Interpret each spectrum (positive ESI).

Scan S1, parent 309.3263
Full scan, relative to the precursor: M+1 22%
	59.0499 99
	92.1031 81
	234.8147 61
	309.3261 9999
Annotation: Best ion formula, uncertain: C20H41N2+. Another ion of the same compound would help confirm this. Elutes at 1.9 min. Energy setting: 30.

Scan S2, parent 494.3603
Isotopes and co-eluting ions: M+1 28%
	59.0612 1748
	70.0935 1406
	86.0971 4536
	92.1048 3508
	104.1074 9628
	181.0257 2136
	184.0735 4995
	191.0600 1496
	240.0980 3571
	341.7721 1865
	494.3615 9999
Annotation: Assigned ions: 184.0735 C5H15NO4P+, 181.0257 C5H10O5P+, 104.1074 C5H14NO+, 86.0971 C5H12N+. C25H53NO6P+; most likely C25H52NO6P as [M+H]+. No structure assigned. Elutes at 1.9 min. Energy setting: 30.

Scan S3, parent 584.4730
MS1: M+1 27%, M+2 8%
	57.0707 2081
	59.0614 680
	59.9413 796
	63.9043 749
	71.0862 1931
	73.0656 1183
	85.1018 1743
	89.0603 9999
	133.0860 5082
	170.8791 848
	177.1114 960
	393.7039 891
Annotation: [M+NH4]+ of C30H62O9; a weak lead is CCCCCCCCCCCCCCOCCOCCOCCOCCOCCOCCOCCOCCO or something close to it. Elutes at 1.9 min. Energy setting: 30.
Structure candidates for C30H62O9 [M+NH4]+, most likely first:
0.59 CCCCCCCCCCCCCCOCCOCCOCCOCCOCCOCCOCCOCCO
0.41 none of these

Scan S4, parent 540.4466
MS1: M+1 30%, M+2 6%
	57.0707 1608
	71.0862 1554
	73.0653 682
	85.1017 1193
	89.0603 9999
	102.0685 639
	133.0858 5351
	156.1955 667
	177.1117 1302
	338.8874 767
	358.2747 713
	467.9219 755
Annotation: [M+NH4]+ of C28H58O8; a weak lead is CCCCCCCCCCCCCCOCCOCCOCCOCCOCCOCCOCCO or something close to it. Elutes at 2.0 min. Energy setting: 30.
Structure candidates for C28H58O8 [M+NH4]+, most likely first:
0.60 CCCCCCCCCCCCCCOCCOCCOCCOCCOCCOCCOCCO
0.40 none of these

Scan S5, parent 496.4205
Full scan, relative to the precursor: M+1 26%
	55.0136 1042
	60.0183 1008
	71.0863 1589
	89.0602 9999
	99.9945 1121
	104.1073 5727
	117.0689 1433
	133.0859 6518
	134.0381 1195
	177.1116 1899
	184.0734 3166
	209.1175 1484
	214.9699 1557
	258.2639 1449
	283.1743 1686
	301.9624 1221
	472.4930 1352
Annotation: No annotation. Elutes at 2.0 min. Energy setting: 30.

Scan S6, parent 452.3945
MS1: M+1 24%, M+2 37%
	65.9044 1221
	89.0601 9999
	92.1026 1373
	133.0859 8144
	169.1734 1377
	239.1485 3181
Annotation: [M+NH4]+ of C24H50O6; probably CCCCCCCCCCCCCCOCCOCCOCCOCCOCCO or a near isomer. Elutes at 2.0 min. Energy setting: 30.
Structure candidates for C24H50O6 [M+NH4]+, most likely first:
0.72 CCCCCCCCCCCCCCOCCOCCOCCOCCOCCO
0.28 none of these

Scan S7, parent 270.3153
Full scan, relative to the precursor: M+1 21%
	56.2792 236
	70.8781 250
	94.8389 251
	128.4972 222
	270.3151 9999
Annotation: Best ion formula, uncertain: C18H40N+. A better scan would help confirm this. Elutes at 2.0 min. Energy setting: 30.

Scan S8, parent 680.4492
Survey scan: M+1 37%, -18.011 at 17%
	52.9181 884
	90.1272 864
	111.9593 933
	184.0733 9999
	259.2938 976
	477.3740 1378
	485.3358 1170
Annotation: Probably PC 26:1;O2, C34H67NO10P, as [M]+. Elutes at 1.9 min. Energy setting: 30.

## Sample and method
Source: Homo sapiens
Mass spectrometer: Thermo Q Exactive Orbitrap
Run details: extract: MeOH:MeCN:H2O (5:3:2); method: lipidomics, positive mode; material: cultured CD34+-derived reticulocytes
Dataset: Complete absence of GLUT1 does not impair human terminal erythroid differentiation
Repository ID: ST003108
